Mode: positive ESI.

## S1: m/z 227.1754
100.1119	100	C6H14N+ (loss of C6H9NO2)
227.1756	94	precursor
209.1648	44	C12H21N2O+ (loss of H2O)
114.0909	7	C6H12NO+ (loss of C6H11NO)
209.0596	7
96.0802	6	C6H10N+ (loss of C6H13NO2)
199.1118	5
185.0951	5
Ion C12H23N2O2+, likely [M+H]+ of C12H22N2O2; structure open. (p = 0.80). RT 0.9 min.
Ranked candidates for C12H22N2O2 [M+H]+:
1,8-diazacyclotetradecane-2,7-dione, O=C1CCCCC(=O)NCCCCCCN1 (0.43)
something else (0.57)

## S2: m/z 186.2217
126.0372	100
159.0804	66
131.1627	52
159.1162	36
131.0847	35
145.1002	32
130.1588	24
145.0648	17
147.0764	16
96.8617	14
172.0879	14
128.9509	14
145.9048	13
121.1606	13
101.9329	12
Best ion formula, uncertain: C12H28N+. Some main peaks are unassigned, so the spectrum may be mixed. RT 1.0 min.

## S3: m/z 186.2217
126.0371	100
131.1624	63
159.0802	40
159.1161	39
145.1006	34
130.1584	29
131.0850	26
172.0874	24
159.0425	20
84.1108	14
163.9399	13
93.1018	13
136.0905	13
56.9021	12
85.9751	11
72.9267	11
Best ion formula, uncertain: C12H28N+. Some main peaks are unassigned, so the spectrum may be mixed. RT 1.0 min.

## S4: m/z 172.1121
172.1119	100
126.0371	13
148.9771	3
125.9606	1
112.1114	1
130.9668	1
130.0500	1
Best ion formula, uncertain: C12H14N+. This scan alone may not settle the call. RT 1.1 min.

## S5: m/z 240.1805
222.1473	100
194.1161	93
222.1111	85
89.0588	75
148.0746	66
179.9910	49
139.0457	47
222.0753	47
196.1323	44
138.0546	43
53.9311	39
Best ion formula, uncertain: C10H26NO5+. This scan alone may not settle the call. RT 1.1 min.

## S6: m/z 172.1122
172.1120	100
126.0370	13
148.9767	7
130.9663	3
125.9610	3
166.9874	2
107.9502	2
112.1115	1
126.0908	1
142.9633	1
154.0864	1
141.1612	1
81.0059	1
Best ion formula, uncertain: C12H14N+. This scan alone may not settle the call. RT 1.2 min.

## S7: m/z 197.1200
179.1067	100	C11H15O2+ (loss of H2O)
197.1164	78	precursor
135.1168	52	C10H15+ (loss of CH2O3)
161.0963	30	C11H13O+ (loss of 2 H2O)
133.1010	29	C10H13+ (loss of CH2O2 + H2O)
107.0853	26	C8H11+ (loss of C3H6O3)
137.0952	10	C9H13O+ (loss of C2H4O2)
137.0592	8	C8H9O2+ (loss of C3H8O)
151.1112	7	C10H15O+ (loss of CH2O2)
119.0851	7	C9H11+ (loss of C2H6O3)
93.0695	6	C7H9+ (loss of C4H8O3)
187.0541	6
151.0750	5	C9H11O2+ (loss of C2H6O)
191.0475	5
179.0692	4
Ion C11H17O3+, likely [M+H]+ of C11H16O3; structure open. (p = 0.84). RT 1.3 min.
Ranked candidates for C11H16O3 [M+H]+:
Loliolide, CC1(C)CC(O)CC2(C)OC(=O)C=C12 (0.29)
something else (0.71)

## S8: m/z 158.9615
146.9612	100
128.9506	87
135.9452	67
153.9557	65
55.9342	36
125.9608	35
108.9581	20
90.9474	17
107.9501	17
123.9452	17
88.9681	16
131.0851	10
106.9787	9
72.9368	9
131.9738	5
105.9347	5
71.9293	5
Likely inorganic or metal-containing ion. (p = 0.80). RT 1.3 min.

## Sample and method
Source given for the study: environmental samples
Acquired on: Q Exactive
Preparation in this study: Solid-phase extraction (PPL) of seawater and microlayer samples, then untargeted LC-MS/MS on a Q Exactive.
Material: filter
Extract: solid-phase extraction (PPL)
Setting: seaspray mesocosm
Project: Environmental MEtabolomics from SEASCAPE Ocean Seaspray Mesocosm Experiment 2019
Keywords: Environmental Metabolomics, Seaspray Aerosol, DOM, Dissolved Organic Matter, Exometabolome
